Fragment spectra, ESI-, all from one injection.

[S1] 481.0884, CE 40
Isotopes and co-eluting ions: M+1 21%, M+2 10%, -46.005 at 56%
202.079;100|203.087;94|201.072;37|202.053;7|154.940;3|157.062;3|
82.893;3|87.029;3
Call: Not annotated. It comes off at 186 s.

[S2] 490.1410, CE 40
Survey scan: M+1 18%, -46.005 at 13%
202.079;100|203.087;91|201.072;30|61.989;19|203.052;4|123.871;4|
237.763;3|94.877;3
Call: Formula candidates: C24H23F3N3O3S- (score 0.58, explains 85%). It comes off at 186 s.

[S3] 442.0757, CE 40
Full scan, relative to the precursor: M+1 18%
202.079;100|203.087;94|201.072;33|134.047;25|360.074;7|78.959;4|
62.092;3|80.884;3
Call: Likely copper adduct ion: CuC15H25NO10-. Confidence 0.58. It comes off at 190 s.

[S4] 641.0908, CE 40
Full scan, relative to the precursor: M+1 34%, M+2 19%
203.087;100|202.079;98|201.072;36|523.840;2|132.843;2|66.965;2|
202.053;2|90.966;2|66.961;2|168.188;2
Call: Formula candidates: C27H26ClO16- (score 0.13, explains 77%). It comes off at 191 s.

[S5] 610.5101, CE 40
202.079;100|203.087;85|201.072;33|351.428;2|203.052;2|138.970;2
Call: Formula candidates: C42H64N3- (score 0.13, explains 85%). It comes off at 194 s.

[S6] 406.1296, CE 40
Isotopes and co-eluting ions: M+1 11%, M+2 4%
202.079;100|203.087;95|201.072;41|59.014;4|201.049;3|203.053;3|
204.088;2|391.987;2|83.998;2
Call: Formula candidates: C23H20NO6- (score 0.79, explains 83%). Top candidate: [M-H]- of C23H21NO6. It comes off at 196 s.

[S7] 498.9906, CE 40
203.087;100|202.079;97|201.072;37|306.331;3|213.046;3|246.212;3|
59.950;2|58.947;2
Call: Formula candidates: C18H12O15P- (score 0.46, explains 76%). It comes off at 198 s.

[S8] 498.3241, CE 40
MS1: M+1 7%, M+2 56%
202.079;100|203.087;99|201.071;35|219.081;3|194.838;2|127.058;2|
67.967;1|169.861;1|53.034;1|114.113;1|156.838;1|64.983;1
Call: Formula candidates: C27H48NO5S- (score 0.13, explains 75%). It comes off at 199 s.

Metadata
Instrument: Thermo Orbitrap Exploris 120
Preparation in this study: Colon (25 mg) homogenised in cold 80% methanol, dried, reconstituted; HILIC ( Premier ZHILIC) on Orbitrap Exploris 120, negative ESI, m/z 70-1050, pooled QC runs.
This injection: run type: pooled QC; chromatography: HILIC; Premier ZHILIC column (2.1 × 100 mm, 1.7 μm); material: Colon
Project: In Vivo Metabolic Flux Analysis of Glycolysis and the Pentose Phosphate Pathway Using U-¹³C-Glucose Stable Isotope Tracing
